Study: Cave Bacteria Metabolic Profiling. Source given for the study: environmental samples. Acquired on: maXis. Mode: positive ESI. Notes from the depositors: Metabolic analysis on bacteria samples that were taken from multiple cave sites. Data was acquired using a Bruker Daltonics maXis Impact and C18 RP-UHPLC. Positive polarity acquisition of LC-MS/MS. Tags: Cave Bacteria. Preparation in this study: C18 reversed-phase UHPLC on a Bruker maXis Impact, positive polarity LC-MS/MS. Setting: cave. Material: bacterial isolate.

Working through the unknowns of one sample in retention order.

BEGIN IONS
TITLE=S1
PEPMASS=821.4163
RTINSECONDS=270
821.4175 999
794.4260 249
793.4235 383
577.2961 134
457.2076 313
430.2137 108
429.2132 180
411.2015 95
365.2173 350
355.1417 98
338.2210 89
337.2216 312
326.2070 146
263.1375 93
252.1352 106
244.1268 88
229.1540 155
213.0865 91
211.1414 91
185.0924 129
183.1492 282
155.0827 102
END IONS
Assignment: Likely formula C41H56N8O10 ([M+H]+, ion C41H57N8O10+). Confidence 0.79.
Peak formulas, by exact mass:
  821.4175: C41H57N8O10+ precursor
  793.4235: C40H57N8O9+
  252.1352: C12H18N3O3+
  185.0924: C8H13N2O3+
  183.1492: C10H19N2O+
  155.0827: C7H11N2O2+

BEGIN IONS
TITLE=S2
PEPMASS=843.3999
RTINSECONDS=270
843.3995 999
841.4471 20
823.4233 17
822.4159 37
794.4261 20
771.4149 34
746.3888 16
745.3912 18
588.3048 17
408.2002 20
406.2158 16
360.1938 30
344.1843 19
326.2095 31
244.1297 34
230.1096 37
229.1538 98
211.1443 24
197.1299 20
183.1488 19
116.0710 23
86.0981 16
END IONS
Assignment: Likely formula C41H56N8O10 ([M+Na]+, ion C41H56N8NaO10+). This ion alone may not settle the call. Confidence 0.74.
Peak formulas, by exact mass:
  843.3995: C41H56N8NaO10+ precursor
  116.0710: C5H10NO2+
  86.0981: C5H12N+

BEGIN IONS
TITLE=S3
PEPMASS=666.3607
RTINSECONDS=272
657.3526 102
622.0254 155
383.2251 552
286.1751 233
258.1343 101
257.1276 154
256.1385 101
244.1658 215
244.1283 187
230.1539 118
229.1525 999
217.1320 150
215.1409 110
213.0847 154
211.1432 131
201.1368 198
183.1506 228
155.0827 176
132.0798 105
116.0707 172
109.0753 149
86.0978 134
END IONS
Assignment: Likely formula C34H47N7O7 ([M+H]+, ion C34H48N7O7+). This scan alone may not settle the call. Confidence 0.73.
Peak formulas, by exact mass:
  244.1658: C11H22N3O3+
  229.1525: C11H21N2O3+
  211.1432: C11H19N2O2+
  183.1506: C10H19N2O+
  155.0827: C7H11N2O2+
  132.0798: C9H10N+
  116.0707: C5H10NO2+
  109.0753: C6H9N2+
  86.0978: C5H12N+

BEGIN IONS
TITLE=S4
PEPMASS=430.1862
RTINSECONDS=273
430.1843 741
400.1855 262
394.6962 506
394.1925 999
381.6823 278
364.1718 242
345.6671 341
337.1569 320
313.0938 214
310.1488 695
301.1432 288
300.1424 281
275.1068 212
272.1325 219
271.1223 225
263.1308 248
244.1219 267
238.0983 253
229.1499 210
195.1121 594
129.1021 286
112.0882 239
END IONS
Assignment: Neutral losses: C5H7NO3 to 301.1432.

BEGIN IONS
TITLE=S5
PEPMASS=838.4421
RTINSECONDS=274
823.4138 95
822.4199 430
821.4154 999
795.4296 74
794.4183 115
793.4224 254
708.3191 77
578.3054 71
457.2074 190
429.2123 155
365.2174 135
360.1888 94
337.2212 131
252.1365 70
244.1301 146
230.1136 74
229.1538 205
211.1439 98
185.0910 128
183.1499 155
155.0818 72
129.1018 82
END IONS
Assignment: Neutral losses: NH3 to 821.4154, CH3NO to 793.4224.

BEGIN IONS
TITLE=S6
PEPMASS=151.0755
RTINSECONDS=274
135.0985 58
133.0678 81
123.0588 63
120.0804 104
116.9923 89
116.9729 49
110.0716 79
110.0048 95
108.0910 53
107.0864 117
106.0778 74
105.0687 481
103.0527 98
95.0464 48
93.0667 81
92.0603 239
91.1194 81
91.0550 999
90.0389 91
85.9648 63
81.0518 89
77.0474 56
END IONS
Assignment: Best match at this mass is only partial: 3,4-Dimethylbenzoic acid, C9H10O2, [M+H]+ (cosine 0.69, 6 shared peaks). Ranked ion formulas (unconfirmed): C9H11O2+ 0.91. Top candidate: [M+H]+ of C9H10O2. Assuming C9H11O2+: peaks explained: 107.0864 C8H11+, 105.0687 C8H9+, 103.0527 C8H7+, 91.0550 C7H7+. Neutral losses: CO2 to 107.0864, C2H4O2 to 91.0550.

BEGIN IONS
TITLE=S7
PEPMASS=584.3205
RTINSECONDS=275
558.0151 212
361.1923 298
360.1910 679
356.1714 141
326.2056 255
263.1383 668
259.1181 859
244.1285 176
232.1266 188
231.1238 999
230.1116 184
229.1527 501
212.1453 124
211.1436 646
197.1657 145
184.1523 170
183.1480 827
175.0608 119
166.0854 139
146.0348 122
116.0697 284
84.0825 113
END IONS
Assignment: By mass alone: 116.0697 C5H10NO2+, 84.0825 C5H10N+.

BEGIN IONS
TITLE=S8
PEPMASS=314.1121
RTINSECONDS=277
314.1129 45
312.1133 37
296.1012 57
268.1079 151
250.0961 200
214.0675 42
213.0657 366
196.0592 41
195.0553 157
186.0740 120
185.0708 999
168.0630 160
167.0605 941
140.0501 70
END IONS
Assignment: [M+H]+ of C16H15N3O4; best candidate, uncertain: CC(O)C(NC(=O)c1cc2c(cn1)[nH]c1ccccc12)C(=O)O. Confidence 0.61.
Peak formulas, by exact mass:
  314.1129: C16H16N3O4+ precursor
  296.1012: C16H14N3O3+
  268.1079: C15H14N3O2+
  250.0961: C15H12N3O+
  213.0657: C12H9N2O2+
  195.0553: C12H7N2O+
  185.0708: C11H9N2O+
  167.0605: C11H7N2+
  140.0501: C10H6N+
Structure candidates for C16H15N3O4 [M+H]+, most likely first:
  CC(O)C(NC(=O)c1cc2c(cn1)[nH]c1ccccc12)C(=O)O: 61%
  CC(O)C(NC(=O)c1nccc2c1[nH]c1ccccc12)C(=O)O (in silico): 4%
  not listed: 35%

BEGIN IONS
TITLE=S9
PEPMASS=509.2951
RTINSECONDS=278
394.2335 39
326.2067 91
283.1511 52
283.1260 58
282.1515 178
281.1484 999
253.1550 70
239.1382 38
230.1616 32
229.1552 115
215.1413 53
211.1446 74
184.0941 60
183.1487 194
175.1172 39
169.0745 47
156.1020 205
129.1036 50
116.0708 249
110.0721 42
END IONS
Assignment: Likely formula C25H40N4O7 ([M+H]+, ion C25H41N4O7+). Class: Polypeptides. Confidence 0.90.
Peak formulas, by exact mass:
  326.2067: C16H28N3O4+
  253.1550: C13H21N2O3+
  229.1552: C11H21N2O3+
  211.1446: C11H19N2O2+
  184.0941: C4H14N3O5+
  183.1487: C10H19N2O+
  169.0745: C11H9N2+
  156.1020: C8H14NO2+
  129.1036: C6H13N2O+
  116.0708: C5H10NO2+
  110.0721: C5H8N3+

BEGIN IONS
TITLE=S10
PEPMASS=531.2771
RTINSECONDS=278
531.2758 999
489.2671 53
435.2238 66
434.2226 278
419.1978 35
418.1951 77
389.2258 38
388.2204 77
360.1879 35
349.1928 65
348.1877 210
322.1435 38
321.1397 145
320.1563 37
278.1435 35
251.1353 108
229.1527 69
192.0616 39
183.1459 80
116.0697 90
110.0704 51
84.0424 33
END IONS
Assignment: Likely formula C25H40N4O7 ([M+Na]+, ion C25H40N4NaO7+). This scan alone may not settle the call. Confidence 0.90.
Peak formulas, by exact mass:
  531.2758: C25H40N4NaO7+ precursor
  489.2671: C23H38N4NaO6+
  348.1877: C16H27N3NaO4+
  320.1563: C14H23N3NaO4+
  183.1459: C8H20N2NaO+
  116.0697: C5H10NO2+
  84.0424: C2H7NNaO+

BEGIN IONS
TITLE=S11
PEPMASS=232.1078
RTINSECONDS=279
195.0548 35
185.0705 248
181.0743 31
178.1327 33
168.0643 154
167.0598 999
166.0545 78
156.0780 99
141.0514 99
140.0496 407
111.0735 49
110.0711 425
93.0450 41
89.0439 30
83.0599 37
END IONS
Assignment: Ranked ion formulas (unconfirmed): C12H14N3O2+ 0.74. Top candidate: [M+H]+ of C12H13N3O2. Assuming C12H14N3O2+: assigned ions: 185.0705 C11H9N2O+, 167.0598 C11H7N2+, 156.0780 C6H10N3O2+, 140.0496 C10H6N+, 110.0711 C5H8N3+, 93.0450 C5H5N2+.

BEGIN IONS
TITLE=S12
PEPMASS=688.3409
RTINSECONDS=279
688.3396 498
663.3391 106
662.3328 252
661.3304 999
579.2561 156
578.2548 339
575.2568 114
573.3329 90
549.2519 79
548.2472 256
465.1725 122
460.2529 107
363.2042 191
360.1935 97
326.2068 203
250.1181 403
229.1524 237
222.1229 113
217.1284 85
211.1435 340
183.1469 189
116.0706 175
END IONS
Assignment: Likely formula C34H47N7O7 ([M+Na]+, ion C34H47N7NaO7+). This ion alone may not settle the call. Confidence 0.72.
Peak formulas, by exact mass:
  688.3396: C34H47N7NaO7+ precursor
  661.3304: C33H46N6NaO7+
  183.1469: C8H20N2NaO+
  116.0706: C5H10NO2+

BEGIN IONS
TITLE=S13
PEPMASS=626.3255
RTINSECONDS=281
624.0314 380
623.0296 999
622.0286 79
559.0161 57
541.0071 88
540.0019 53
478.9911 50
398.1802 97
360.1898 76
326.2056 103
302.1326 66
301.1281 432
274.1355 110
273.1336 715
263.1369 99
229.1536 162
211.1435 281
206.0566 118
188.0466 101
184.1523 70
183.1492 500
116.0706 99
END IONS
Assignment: Likely formula C31H43N7O7 ([M+H]+, ion C31H44N7O7+). Confidence 0.94.
Peak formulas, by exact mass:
  229.1536: C11H21N2O3+
  211.1435: C11H19N2O2+
  206.0566: C9H8N3O3+
  188.0466: C9H6N3O2+
  183.1492: C10H19N2O+
  116.0706: C5H10NO2+

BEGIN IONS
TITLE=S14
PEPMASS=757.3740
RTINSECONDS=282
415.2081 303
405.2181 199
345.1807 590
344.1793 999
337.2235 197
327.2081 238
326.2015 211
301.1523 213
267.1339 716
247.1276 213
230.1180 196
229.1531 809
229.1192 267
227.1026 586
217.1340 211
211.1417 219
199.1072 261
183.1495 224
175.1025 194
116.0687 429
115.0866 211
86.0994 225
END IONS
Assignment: Ranked ion formulas (unconfirmed): C44H49N6O6+ 0.31; C32H53N8O13+ 0.13. By mass alone: 115.0866 C5H11N2O+.

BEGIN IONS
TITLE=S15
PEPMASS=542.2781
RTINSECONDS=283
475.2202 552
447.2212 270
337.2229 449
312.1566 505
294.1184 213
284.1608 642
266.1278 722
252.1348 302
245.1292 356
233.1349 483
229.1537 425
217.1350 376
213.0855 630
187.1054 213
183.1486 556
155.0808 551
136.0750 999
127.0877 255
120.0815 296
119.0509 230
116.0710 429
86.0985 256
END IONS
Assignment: Ranked ion formulas (unconfirmed): C31H41KN3O3+ 0.58. Top candidate: [M+K]+ of C31H41N3O3. Assuming C31H41KN3O3+: fragments: 475.2202 C30H32KN2O+, 447.2212 C29H32KN2+, 337.2229 C17H34KN2O2+, 312.1566 C19H22NO3+, 294.1184 C12H21KN3O3+, 284.1608 C13H27KNO3+, 233.1349 C18H17+, 229.1537 C11H21N2O3+, 183.1486 C10H19N2O+, 155.0808 C7H11N2O2+, 136.0750 C8H10NO+, 127.0877 C6H11N2O+, 120.0815 C8H10N+, 119.0509 C8H7O+, 116.0710 C5H10NO2+.
